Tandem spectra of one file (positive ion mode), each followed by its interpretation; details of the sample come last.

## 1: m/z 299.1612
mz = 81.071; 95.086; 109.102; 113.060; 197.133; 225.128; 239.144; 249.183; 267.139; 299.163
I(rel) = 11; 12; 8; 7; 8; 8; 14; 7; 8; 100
Best ion formula, uncertain: C17H24NaO3+. (p = 0.75). Observed at 621 s.
Assigned peaks: 81.071: C6H9+ | 95.086: C7H11+ | 109.102: C8H13+ (C9H11NaO3 lost) | 113.060: C6H9O2+ (C11H15NaO lost) | 197.133: C15H17+ (C2H7NaO3 lost) | 225.128: C16H17O+ (CH7NaO2 lost) | 239.144: C17H19O+ (H5NaO2 lost) | 299.163: precursor

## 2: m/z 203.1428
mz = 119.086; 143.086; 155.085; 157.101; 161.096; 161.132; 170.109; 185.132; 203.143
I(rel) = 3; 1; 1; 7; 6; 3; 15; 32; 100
Likely formula C14H18O ([M+H]+, ion C14H19O+). (p = 0.72). Observed at 622 s.
Assigned peaks: 119.086: C9H11+ (C5H8O lost) | 143.086: C11H11+ (C3H8O lost) | 155.085: C12H11+ (C2H8O lost) | 157.101: C12H13+ (C2H6O lost) | 161.096: C11H13O+ (C3H6 lost) | 161.132: C12H17+ (C2H2O lost) | 170.109: C13H14+• | 185.132: C14H17+ (H2O lost) | 203.143: precursor

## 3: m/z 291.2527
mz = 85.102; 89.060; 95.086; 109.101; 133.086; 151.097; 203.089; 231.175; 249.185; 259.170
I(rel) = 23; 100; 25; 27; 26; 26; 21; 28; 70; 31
The ion is C16H35O4+. A better scan would help confirm this. Observed at 622 s.

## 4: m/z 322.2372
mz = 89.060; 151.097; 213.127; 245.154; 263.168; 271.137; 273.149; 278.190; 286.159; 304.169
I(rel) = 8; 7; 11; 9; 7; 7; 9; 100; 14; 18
Likely formula C19H28O3 ([M+NH4]+, ion C19H32NO3+). Observed at 622 s.

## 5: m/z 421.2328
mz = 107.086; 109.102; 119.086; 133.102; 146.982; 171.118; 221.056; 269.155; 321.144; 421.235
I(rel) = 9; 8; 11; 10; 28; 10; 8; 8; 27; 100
[M+Na]+ of C18H39O7P, probably Tri(butoxyethyl)phosphate, CCCCOCCOP(=O)(OCCOCCCC)OCCOCCCC. Class: Organic phosphoric acids and derivatives. A better scan would help confirm this. (p = 0.72). Observed at 625 s.
Assigned peaks: 107.086: C8H11+ | 109.102: C8H13+ | 119.086: C9H11+ | 133.102: C10H13+ | 146.982: C2H5NaO4P+ | 171.118: C13H15+ | 221.056: C6H15NaO5P+ | 321.144: C12H27NaO6P+ (C6H12O lost) | 421.235: precursor
Ranked candidates for C18H39O7P [M+Na]+: Tri(butoxyethyl)phosphate, CCCCOCCOP(=O)(OCCOCCCC)OCCOCCCC: 0.77 | tris[2-(2-methylpropoxy)ethyl] phosphate, CC(C)COCCOP(=O)(OCCOCC(C)C)OCCOCC(C)C: 0.04 | none of these: 0.19

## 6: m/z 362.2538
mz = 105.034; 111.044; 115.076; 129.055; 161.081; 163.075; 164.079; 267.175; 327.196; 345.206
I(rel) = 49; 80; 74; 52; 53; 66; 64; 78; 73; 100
The ion is C18H36NO6+. (p = 0.91). Observed at 625 s.
Assigned peaks: 105.034: C7H5O+ | 111.044: C6H7O2+ | 115.076: C6H11O2+ | 129.055: C6H9O3+ | 161.081: C7H13O4+ | 163.075: C10H11O2+ (C8H25NO4 lost)

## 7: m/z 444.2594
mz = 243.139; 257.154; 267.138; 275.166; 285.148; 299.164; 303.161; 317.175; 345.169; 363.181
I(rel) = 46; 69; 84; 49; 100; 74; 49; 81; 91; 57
Likely formula C22H34O8 ([M+NH4]+, ion C22H38NO8+). (p = 0.97). Observed at 626 s.
Assigned peaks: 243.139: C16H19O2+ | 299.164: C19H23O3+ (C3H15NO5 lost) | 317.175: C19H25O4+ (C3H13NO4 lost) | 363.181: C20H27O6+ (C2H11NO2 lost)

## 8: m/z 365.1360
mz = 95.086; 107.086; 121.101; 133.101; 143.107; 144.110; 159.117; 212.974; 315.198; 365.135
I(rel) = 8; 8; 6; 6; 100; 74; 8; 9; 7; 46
Likely formula C20H22O5 ([M+Na]+, ion C20H22NaO5+). (p = 0.87). Observed at 627 s.
Assigned peaks: 95.086: C7H11+ | 107.086: C8H11+ | 121.101: C9H13+ | 133.101: C10H13+ | 143.107: C8H15O2+ | 159.117: C12H15+ | 365.135: precursor

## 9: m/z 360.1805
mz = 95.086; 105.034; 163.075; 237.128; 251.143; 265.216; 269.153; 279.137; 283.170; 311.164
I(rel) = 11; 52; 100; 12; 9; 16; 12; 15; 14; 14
Best ion formula, uncertain: C20H26NO5+. (p = 0.80). Observed at 627 s.
Assigned peaks: 95.086: C7H11+ | 105.034: C7H5O+ | 163.075: C10H11O2+ (C10H15NO3 lost) | 237.128: C17H17O+ (C3H9NO4 lost) | 251.143: C18H19O+ (C2H7NO4 lost) | 283.170: C19H23O2+ (CH3NO3 lost)

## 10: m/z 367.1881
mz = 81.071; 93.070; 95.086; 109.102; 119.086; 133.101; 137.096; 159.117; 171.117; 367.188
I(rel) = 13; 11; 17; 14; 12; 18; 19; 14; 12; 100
Best ion formula, uncertain: C21H28NaO4+. (p = 0.81). Observed at 627 s.
Assigned peaks: 81.071: C6H9+ | 93.070: C7H9+ | 95.086: C7H11+ | 109.102: C8H13+ | 119.086: C9H11+ | 133.101: C10H13+ | 137.096: C9H13O+ | 159.117: C12H15+ | 171.117: C13H15+ (C8H13NaO4 lost) | 367.188: precursor

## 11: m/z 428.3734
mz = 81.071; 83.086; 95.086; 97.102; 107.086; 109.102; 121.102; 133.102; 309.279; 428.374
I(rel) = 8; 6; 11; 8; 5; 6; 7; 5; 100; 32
Likely formula C25H50NO4 ([M]+, ion C25H50NO4+). Observed at 630 s.

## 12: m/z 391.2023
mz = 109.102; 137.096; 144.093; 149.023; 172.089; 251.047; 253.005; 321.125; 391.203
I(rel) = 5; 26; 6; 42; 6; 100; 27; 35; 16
Likely formula C22H31O4P ([M+H]+, ion C22H32O4P+). Class: Organic phosphoric acids and derivatives. (p = 0.93). Observed at 631 s.
Assigned peaks: 109.102: C8H13+ | 137.096: C9H13O+ | 251.047: C12H12O4P+ (C10H20 lost) | 391.203: precursor
Ranked candidates for C22H31O4P [M+H]+: bis[4-(2-methylbutan-2-yl)phenyl] hydrogen phosphate, CCC(C)(C)c1ccc(OP(=O)(O)Oc2ccc(C(C)(C)CC)cc2)cc1: 0.11 | none of these: 0.89

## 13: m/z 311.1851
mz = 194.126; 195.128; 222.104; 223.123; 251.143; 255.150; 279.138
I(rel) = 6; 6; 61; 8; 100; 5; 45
Best ion formula, uncertain: C17H27O5+. Another ion of the same compound would help confirm this. Much of the strong signal is not assigned to this ion. Observed at 631 s.

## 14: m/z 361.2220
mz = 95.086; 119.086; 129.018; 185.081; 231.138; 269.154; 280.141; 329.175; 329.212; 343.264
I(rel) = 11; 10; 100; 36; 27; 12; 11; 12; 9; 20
[M+H]+ of C18H32O7; a weak lead is Tributyl citrate, CCCCOC(=O)CC(O)(CC(=O)OCCCC)C(=O)OCCCC or something close to it. A better scan would help confirm this. (p = 0.63). Observed at 632 s.
Assigned peaks: 95.086: C7H11+ | 119.086: C9H11+ | 129.018: C5H5O4+ | 185.081: C9H13O4+ (C9H20O3 lost) | 231.138: C15H19O2+ (C3H14O5 lost)

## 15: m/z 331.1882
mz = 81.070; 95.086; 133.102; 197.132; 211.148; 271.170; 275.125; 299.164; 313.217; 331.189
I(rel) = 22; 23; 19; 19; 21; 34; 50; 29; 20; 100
Likely formula C18H28O4 ([M+Na]+, ion C18H28NaO4+). Another ion of the same compound would help confirm this. (p = 0.81). Observed at 632 s.
Assigned peaks: 81.070: C6H9+ | 95.086: C7H11+ | 133.102: C10H13+ (C8H15NaO4 lost) | 271.170: C18H23O2+ (H5NaO2 lost) | 275.125: C14H20NaO4+ (C4H8 lost) | 331.189: precursor

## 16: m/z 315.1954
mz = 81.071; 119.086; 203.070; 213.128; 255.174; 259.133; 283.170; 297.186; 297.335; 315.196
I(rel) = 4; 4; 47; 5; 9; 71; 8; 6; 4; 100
Likely formula C20H26O3 ([M+H]+, ion C20H27O3+). (p = 0.86). Observed at 632 s.
Assigned peaks: 81.071: C6H9+ | 119.086: C9H11+ (C11H16O3 lost) | 203.070: C12H11O3+ (C8H16 lost) | 213.128: C15H17O+ (C5H10O2 lost) | 255.174: C18H23O+ (C2H4O2 lost) | 259.133: C16H19O3+ (C4H8 lost) | 283.170: C19H23O2+ (CH4O lost) | 297.186: C20H25O2+ (H2O lost) | 315.196: precursor

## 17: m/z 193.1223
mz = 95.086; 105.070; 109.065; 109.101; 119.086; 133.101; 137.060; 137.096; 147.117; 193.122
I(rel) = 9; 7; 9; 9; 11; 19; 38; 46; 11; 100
Likely formula C12H16O2 ([M+H]+, ion C12H17O2+). (p = 0.90). Observed at 633 s.
Assigned peaks: 95.086: C7H11+ (C5H6O2 lost) | 105.070: C8H9+ (C4H8O2 lost) | 109.065: C7H9O+ (C5H8O lost) | 109.101: C8H13+ (C4H4O2 lost) | 119.086: C9H11+ (C3H6O2 lost) | 133.101: C10H13+ (C2H4O2 lost) | 137.060: C8H9O2+ (C4H8 lost) | 137.096: C9H13O+ (C3H4O lost) | 147.117: C11H15+ (CH2O2 lost) | 193.122: precursor

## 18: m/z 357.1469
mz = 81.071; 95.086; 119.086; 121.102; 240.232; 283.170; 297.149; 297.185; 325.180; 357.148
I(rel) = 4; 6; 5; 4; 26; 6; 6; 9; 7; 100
Fragments with one fitting formula: 121.102 C9H13+, 119.086 C9H11+, 95.086 C7H11+, 81.071 C6H9+. No formula scored well. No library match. Observed at 633 s.

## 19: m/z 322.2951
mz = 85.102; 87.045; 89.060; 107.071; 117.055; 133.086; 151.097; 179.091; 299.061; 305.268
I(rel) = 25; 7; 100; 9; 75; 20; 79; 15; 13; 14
[M+NH4]+ of C17H36O4; a weak lead is 2-[2-(2-undecoxyethoxy)ethoxy]ethanol, CCCCCCCCCCCOCCOCCOCCO or something close to it. Class: Organooxygen compounds. (p = 0.52). Observed at 635 s.
Assigned peaks: 85.102: C6H13+ | 87.045: C4H7O2+ | 107.071: C4H11O3+ | 117.055: C5H9O3+ | 151.097: C6H15O4+ (C11H25N lost)
Ranked candidates for C17H36O4 [M+NH4]+: 2-[2-(2-undecoxyethoxy)ethoxy]ethanol, CCCCCCCCCCCOCCOCCOCCO: 0.35 | none of these: 0.65

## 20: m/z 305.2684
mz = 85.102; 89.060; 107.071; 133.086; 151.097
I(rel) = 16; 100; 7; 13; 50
Likely 2-[2-(2-undecoxyethoxy)ethoxy]ethanol, CCCCCCCCCCCOCCOCCOCCO or a close isomer (C17H36O4, [M+H]+). Class: Organooxygen compounds. (p = 0.71). Observed at 636 s.
Assigned peaks: 85.102: C6H13+ | 107.071: C4H11O3+ (C13H26O lost) | 151.097: C6H15O4+ (C11H22 lost)
Ranked candidates for C17H36O4 [M+H]+: 2-[2-(2-undecoxyethoxy)ethoxy]ethanol, CCCCCCCCCCCOCCOCCOCCO: 0.71 | 2-[2-[2-(8-methyldecoxy)ethoxy]ethoxy]ethanol, CCC(C)CCCCCCCOCCOCCOCCO: 0.03 | none of these: 0.26

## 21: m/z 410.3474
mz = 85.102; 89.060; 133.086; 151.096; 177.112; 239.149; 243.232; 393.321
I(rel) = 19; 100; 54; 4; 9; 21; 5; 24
[M+NH4]+ of C21H44O6; a weak lead is 2-[2-[2-[2-(2-undecoxyethoxy)ethoxy]ethoxy]ethoxy]ethanol, CCCCCCCCCCCOCCOCCOCCOCCOCCO or something close to it. Class: Organooxygen compounds. (p = 0.66). Observed at 636 s.
Assigned peaks: 85.102: C6H13+ | 151.096: C6H15O4+
Ranked candidates for C21H44O6 [M+NH4]+: 2-[2-[2-[2-(2-undecoxyethoxy)ethoxy]ethoxy]ethoxy]ethanol, CCCCCCCCCCCOCCOCCOCCOCCOCCO: 0.66 | CC(C)CCCCCCCCOCCOCCOCCOCCOCCO: 0.05 | none of these: 0.29

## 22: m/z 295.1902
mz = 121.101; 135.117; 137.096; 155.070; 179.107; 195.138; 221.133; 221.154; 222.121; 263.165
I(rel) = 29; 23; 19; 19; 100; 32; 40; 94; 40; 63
Likely formula C17H26O4 ([M+H]+, ion C17H27O4+). (p = 0.76). Observed at 637 s.
Assigned peaks: 121.101: C9H13+ (C8H14O4 lost) | 135.117: C10H15+ (C7H12O4 lost) | 137.096: C9H13O+ (C8H14O3 lost) | 155.070: C8H11O3+ (C9H16O lost) | 179.107: C11H15O2+ (C6H12O2 lost) | 195.138: C12H19O2+ (C5H8O2 lost) | 221.154: C14H21O2+ (C3H6O2 lost) | 263.165: C16H23O3+ (CH4O lost)

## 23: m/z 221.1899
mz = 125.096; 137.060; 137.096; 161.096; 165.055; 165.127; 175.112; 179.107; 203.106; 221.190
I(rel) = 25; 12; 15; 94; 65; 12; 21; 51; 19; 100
Likely formula C15H24O ([M+H]+, ion C15H25O+). Much of the strong signal is not assigned to this ion. Observed at 637 s.

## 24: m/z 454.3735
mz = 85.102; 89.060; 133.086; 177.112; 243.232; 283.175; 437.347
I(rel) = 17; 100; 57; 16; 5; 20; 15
[M+NH4]+ of C23H48O7; a weak lead is CCCCCCCCCCCOCCOCCOCCOCCOCCOCCO or something close to it. Class: Organooxygen compounds. (p = 0.66). Observed at 637 s.
Assigned peaks: 85.102: C6H13+ | 89.060: C4H9O2+ | 133.086: C6H13O3+ | 177.112: C8H17O4+ | 243.232: C15H31O2+ | 283.175: C12H27O7+ (C11H25N lost)
Ranked candidates for C23H48O7 [M+NH4]+: CCCCCCCCCCCOCCOCCOCCOCCOCCOCCO: 0.66 | none of these: 0.34

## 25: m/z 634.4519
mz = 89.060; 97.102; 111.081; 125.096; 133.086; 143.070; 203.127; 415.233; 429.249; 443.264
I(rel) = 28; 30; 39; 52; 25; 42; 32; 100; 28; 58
Likely formula C33H60O10 ([M+NH4]+, ion C33H64NO10+). (p = 0.91). Observed at 639 s.
Assigned peaks: 89.060: C4H9O2+ | 97.102: C7H13+ | 111.081: C7H11O+ | 125.096: C8H13O+ | 133.086: C6H13O3+ | 143.070: C7H11O3+

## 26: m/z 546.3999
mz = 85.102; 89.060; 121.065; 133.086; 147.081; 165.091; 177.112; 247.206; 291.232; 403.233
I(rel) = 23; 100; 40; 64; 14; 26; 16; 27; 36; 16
[M+NH4]+ of C29H52O8; a weak lead is CCCCCCCCCc1ccc(OCCOCCOCCOCCOCCOCCOCCO)cc1 or something close to it. Class: Benzene and substituted derivatives. (p = 0.52). Observed at 640 s.
Assigned peaks: 85.102: C6H13+ | 121.065: C8H9O+ | 147.081: C10H11O+ | 165.091: C10H13O2+ | 247.206: C17H27O+ | 403.233: C20H35O8+ (C9H21N lost)
Ranked candidates for C29H52O8 [M+NH4]+: CCCCCCCCCc1ccc(OCCOCCOCCOCCOCCOCCOCCO)cc1: 0.22 | CCCCCCC(C)(C)c1ccc(OCCOCCOCCOCCOCCOCCOCCO)cc1: 0.18 | none of these: 0.60

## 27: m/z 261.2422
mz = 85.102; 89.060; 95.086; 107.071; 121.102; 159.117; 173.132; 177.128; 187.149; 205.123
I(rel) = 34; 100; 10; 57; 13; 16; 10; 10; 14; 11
[M+H]+ of C15H32O3; a weak lead is 2-(2-undecoxyethoxy)ethanol, CCCCCCCCCCCOCCOCCO or something close to it. (p = 0.50). Observed at 640 s.
Assigned peaks: 85.102: C6H13+ (C9H20O3 lost) | 95.086: C7H11+ (C8H22O3 lost) | 107.071: C4H11O3+ (C11H22 lost) | 121.102: C9H13+ (C6H20O3 lost)
Ranked candidates for C15H32O3 [M+H]+: 2-(2-undecoxyethoxy)ethanol, CCCCCCCCCCCOCCOCCO: 0.24 | none of these: 0.76

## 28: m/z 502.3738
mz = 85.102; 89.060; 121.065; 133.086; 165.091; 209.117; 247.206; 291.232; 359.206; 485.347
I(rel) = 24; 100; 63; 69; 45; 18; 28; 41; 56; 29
[M+NH4]+ of C27H48O7; a weak lead is CCCCCCCCCc1ccc(OCCOCCOCCOCCOCCOCCO)cc1 or something close to it. Class: Benzene and substituted derivatives. (p = 0.51). Observed at 641 s.
Assigned peaks: 85.102: C6H13+ | 121.065: C8H9O+ | 165.091: C10H13O2+ | 209.117: C12H17O3+ | 247.206: C17H27O+
Ranked candidates for C27H48O7 [M+NH4]+: CCCCCCC(C)(C)c1ccc(OCCOCCOCCOCCOCCOCCO)cc1: 0.21 | CCCCCCCCCc1ccc(OCCOCCOCCOCCOCCOCCO)cc1: 0.14 | none of these: 0.65

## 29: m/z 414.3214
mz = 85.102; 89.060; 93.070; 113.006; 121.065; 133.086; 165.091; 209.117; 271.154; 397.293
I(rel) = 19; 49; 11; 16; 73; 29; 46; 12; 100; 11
Likely formula C23H40O5 ([M+NH4]+, ion C23H44NO5+). (p = 0.99). Observed at 642 s.
Assigned peaks: 85.102: C6H13+ | 93.070: C7H9+ | 121.065: C8H9O+ | 165.091: C10H13O2+ | 209.117: C12H17O3+ | 271.154: C14H23O5+ (C9H21N lost)
Ranked candidates for C23H40O5 [M+NH4]+: CCCCCCC(C)(C)c1ccc(OCCOCCOCCOCCO)cc1: 0.30 | none of these: 0.70

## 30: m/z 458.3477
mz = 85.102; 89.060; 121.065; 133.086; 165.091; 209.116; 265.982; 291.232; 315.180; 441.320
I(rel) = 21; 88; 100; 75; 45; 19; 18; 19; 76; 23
[M+NH4]+ of C25H44O6; a weak lead is CCCCCCCCCc1ccc(OCCOCCOCCOCCOCCO)cc1 or something close to it. Class: Benzene and substituted derivatives. (p = 0.51). Observed at 643 s.
Assigned peaks: 85.102: C6H13+ | 121.065: C8H9O+ | 165.091: C10H13O2+ | 315.180: C16H27O6+ (C9H21N lost)
Ranked candidates for C25H44O6 [M+NH4]+: CCCCCCC(C)(C)c1ccc(OCCOCCOCCOCCOCCO)cc1: 0.28 | CCCCCCCCCc1ccc(OCCOCCOCCOCCOCCO)cc1: 0.14 | none of these: 0.58

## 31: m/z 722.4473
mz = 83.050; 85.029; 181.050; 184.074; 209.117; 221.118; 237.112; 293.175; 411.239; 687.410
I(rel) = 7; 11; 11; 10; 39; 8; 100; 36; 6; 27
Best ion formula, uncertain: C39H64NO11+. (p = 0.55). Observed at 645 s.
Assigned peaks: 83.050: C5H7O+ | 85.029: C4H5O2+ | 181.050: C9H9O4+ | 184.074: C9H12O4+• | 209.117: C12H17O3+ | 221.118: C13H17O3+ | 237.112: C13H17O4+ | 411.239: C22H35O7+

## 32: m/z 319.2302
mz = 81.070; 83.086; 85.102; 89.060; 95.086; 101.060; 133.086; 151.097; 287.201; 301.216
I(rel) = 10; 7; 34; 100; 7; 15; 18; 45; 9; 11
Best ion formula, uncertain: C17H35O3S+. The call may need more than this one scan. (p = 0.53). Observed at 645 s.
Assigned peaks: 81.070: C6H9+ | 83.086: C6H11+ | 85.102: C6H13+ | 95.086: C7H11+ | 101.060: C5H9O2+

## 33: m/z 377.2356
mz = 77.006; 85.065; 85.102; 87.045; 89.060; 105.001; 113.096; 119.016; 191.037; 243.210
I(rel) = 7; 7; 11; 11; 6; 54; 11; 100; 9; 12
Likely formula C19H36O5S ([M+H]+, ion C19H37O5S+). Class: Carboxylic acids and derivatives. (p = 0.88). Observed at 647 s.
Assigned peaks: 77.006: C2H5OS+ | 85.065: C5H9O+ | 85.102: C6H13+ | 87.045: C4H7O2+ | 105.001: C3H5O2S+ | 113.096: C7H13O+ | 119.016: C4H7O2S+ | 191.037: C7H11O4S+ (C12H26O lost)

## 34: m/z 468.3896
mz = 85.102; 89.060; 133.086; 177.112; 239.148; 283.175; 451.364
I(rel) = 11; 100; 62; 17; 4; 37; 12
Likely formula C24H50O7 ([M+NH4]+, ion C24H54NO7+). Class: Organooxygen compounds. (p = 0.84). Observed at 647 s.
Assigned peaks: 85.102: C6H13+ | 283.175: C12H27O7+ (C12H27N lost) | 451.364: C24H51O7+ (NH3 lost)
Ranked candidates for C24H50O7 [M+NH4]+: Hexaethylene glycol monododecyl ether, CCCCCCCCCCCCOCCOCCOCCOCCOCCOCCO: 0.38 | CCCCCCCCCCC(C)OCCOCCOCCOCCOCCOCCO (in silico): 0.05 | none of these: 0.57

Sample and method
Source given for the study: environmental samples
Mass spectrometer: Q Exactive
Preparation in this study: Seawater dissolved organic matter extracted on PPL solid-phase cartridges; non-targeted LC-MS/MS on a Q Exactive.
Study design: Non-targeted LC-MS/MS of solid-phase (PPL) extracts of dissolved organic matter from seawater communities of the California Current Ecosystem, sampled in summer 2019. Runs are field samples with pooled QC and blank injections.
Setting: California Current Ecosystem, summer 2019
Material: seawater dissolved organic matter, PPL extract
Extract: PPL solid-phase extraction
Title: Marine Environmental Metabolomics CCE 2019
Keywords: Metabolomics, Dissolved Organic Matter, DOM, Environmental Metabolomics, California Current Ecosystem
